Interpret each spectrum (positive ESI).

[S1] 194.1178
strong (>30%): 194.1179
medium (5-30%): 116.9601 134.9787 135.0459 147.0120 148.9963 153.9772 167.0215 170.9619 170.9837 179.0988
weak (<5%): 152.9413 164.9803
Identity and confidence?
Composition C11H16NO2+; not identified further. This scan alone may not settle the call. Eluted at 283 s.

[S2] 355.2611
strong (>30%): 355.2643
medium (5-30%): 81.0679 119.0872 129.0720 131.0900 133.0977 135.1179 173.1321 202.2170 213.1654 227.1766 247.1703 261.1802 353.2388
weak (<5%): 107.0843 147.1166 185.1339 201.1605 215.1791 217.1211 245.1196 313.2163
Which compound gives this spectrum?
Composition C24H35O2+; not identified further. This scan alone may not settle the call. Eluted at 285 s.

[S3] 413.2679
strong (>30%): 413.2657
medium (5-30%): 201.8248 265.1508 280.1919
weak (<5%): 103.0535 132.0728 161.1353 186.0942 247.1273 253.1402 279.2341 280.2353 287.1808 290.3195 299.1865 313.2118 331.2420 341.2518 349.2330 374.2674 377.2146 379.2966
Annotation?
Tentative composition C24H38NaO4+. This scan alone may not settle the call. Eluted at 291 s.

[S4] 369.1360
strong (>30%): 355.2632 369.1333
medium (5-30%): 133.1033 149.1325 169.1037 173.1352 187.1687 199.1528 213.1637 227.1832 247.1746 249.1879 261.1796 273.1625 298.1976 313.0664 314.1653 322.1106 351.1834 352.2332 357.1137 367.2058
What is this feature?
Tentative composition C16H26NaO6S+. This ion alone may not settle the call. Eluted at 296 s.

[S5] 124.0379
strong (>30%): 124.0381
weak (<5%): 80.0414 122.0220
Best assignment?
Tentative composition C6H6NO2+. This scan alone may not settle the call. Eluted at 297 s.

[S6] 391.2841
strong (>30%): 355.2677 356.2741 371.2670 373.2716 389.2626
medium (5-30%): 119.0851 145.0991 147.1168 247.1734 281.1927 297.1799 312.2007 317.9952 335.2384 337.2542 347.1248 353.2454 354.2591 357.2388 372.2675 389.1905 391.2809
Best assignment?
Composition C24H39O4+; not identified further. Eluted at 299 s.

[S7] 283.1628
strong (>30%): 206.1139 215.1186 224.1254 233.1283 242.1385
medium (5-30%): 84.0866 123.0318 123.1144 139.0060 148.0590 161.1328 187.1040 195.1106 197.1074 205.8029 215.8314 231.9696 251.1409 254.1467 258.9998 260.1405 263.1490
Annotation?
Tentative composition C12H24N2NaO4+. This scan alone may not settle the call. (p = 0.83). Eluted at 309 s.
Peak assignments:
m/z 224.1254 C10H19NNaO3+
m/z 206.1139 C10H17NNaO2+
m/z 187.1040 C6H16N2NaO3+
m/z 148.0590 C5H10NO4+

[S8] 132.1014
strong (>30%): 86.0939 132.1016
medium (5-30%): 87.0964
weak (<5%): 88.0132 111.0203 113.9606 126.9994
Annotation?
Composition C6H14NO2+; not identified further. This scan alone may not settle the call. Eluted at 310 s.

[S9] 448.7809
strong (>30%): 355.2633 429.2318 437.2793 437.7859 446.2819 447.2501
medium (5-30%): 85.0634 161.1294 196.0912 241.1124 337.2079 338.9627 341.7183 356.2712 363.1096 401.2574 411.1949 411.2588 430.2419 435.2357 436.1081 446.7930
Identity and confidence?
Formula: undetermined. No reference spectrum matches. Eluted at 321 s.

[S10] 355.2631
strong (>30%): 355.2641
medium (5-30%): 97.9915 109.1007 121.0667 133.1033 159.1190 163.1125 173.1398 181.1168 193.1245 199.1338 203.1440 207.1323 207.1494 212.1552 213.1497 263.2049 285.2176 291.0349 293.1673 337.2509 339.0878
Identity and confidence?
Composition C24H35O2+; not identified further. This scan alone may not settle the call. Eluted at 321 s.

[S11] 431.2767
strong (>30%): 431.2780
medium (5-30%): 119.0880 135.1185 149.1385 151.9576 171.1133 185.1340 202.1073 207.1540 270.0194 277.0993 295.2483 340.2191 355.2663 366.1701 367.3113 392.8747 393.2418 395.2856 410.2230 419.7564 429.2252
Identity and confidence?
Composition C24H40NaO5+; not identified further. This scan alone may not settle the call. Eluted at 322 s.

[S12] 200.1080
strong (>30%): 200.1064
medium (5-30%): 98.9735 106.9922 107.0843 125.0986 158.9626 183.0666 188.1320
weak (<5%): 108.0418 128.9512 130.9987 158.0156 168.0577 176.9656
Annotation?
Tentative composition C13H14NO+. This scan alone may not settle the call. Eluted at 324 s.

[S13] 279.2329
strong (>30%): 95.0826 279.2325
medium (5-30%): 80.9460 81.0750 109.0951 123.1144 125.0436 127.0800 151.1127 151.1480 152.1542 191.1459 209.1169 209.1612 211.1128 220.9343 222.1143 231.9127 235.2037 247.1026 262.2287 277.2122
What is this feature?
Composition C18H31O2+; not identified further. This scan alone may not settle the call. Much of the strong signal is not assigned to this ion. Eluted at 329 s.

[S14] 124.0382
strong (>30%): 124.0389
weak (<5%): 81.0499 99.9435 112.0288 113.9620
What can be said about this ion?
Tentative composition C6H6NO2+. This scan alone may not settle the call. Eluted at 331 s.

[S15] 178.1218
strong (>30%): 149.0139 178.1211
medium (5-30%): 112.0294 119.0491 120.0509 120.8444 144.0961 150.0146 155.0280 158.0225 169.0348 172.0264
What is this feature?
Tentative composition C11H16NO+. This scan alone may not settle the call. Eluted at 333 s.

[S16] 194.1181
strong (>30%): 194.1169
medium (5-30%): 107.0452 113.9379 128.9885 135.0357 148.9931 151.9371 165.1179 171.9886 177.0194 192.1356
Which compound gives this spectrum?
Tentative composition C11H16NO2+. This scan alone may not settle the call. Eluted at 334 s.

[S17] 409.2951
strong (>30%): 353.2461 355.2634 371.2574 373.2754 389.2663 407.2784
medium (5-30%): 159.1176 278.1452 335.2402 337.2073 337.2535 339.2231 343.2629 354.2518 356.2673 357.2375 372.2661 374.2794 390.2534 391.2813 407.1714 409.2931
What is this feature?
[M+H]+ of C24H40O5; probably Muricholic acid, CC(CCC(=O)O)C1CCC2C3C(O)C(O)C4CC(O)CCC4(C)C3CCC12C or a near isomer. Eluted at 334 s.

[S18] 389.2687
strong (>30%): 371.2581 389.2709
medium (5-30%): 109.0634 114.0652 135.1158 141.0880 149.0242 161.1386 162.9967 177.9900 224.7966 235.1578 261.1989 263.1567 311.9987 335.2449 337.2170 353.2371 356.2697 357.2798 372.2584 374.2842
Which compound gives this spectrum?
Tentative composition C24H37O4+. Eluted at 335 s.

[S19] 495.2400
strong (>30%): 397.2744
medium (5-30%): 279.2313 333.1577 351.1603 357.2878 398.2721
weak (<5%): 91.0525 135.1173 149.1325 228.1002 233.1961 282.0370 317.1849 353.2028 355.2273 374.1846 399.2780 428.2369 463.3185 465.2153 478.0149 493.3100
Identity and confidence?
Tentative composition C24H40NaO7S+. (p = 0.59). Eluted at 339 s.
Peak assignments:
m/z 397.2744 C24H38NaO3+

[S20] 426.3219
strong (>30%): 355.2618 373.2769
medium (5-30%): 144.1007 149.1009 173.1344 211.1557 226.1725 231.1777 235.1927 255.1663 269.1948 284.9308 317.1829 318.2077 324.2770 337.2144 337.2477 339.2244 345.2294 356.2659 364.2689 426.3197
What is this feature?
C24H44NO5+; most likely C24H40O5 as [M+NH4]+. No structure assigned. (p = 0.90). Eluted at 341 s.
Peak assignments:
m/z 426.3197 precursor
m/z 373.2769 C24H37O3+
m/z 355.2618 C24H35O2+
Candidates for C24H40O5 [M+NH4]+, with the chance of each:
30% cholic acid, CC(CCC(=O)O)C1CCC2C3C(O)CC4CC(O)CCC4(C)C3CC(O)C12C
8% 1beta,3alpha,7alpha-Trihydroxy-5beta-cholan-24-oic Acid, CC(CCC(=O)O)C1CCC2C3C(O)CC4CC(O)CC(O)C4(C)C3CCC12C
5% 1,3,12-Trihydroxycholan-24-oic acid, CC(CCC(=O)O)C1CCC2C3CCC4CC(O)CC(O)C4(C)C3CC(O)C12C
4% CC(CCC(=O)O)C1CC(O)C2C3CCC4CC(O)CCC4(C)C3C(O)CC12C
4% avicholic acid, CC(CCC(=O)O)C1C(O)CC2C3C(O)CC4CC(O)CCC4(C)C3CCC21C
49% something else

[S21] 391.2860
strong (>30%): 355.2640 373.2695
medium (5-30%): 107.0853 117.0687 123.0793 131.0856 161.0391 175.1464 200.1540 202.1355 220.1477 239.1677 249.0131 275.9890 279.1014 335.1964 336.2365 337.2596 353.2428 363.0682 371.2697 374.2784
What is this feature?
Tentative composition C24H39O4+. (p = 0.83). Eluted at 342 s.
Peak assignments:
m/z 373.2695 C24H37O3+
m/z 355.2640 C24H35O2+
m/z 175.1464 C13H19+
m/z 131.0856 C10H11+
m/z 123.0793 C8H11O+
m/z 117.0687 C9H9+
m/z 107.0853 C8H11+

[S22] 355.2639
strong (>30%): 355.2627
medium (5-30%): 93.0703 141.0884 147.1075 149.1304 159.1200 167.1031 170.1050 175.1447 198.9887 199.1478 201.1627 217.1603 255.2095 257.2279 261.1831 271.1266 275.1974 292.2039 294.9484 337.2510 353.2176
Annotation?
Tentative composition C24H35O2+. Eluted at 343 s.

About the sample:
Organism: Mus musculus
Instrument: maXis
Preparation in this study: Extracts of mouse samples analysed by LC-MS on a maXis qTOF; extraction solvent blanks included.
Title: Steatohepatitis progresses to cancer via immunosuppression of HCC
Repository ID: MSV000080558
